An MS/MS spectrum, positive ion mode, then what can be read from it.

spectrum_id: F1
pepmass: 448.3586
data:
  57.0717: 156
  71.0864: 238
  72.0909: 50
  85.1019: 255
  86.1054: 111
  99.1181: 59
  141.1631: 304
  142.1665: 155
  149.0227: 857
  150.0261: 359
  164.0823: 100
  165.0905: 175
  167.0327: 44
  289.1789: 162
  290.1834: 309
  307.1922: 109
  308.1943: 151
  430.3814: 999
Fragments with one fitting formula: 141.1631 C10H21+, 85.1019 C6H13+, 71.0864 C5H11+. RT = 331 s

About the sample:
Organism or sample type: Ovis aries
This injection: material: plasma; treatment: gestational BPA; dose: low
Project: Metabolomics Workbench ST000686 - GNPS - Lipodomics and Gestational bisphenol A (BPA) exposure
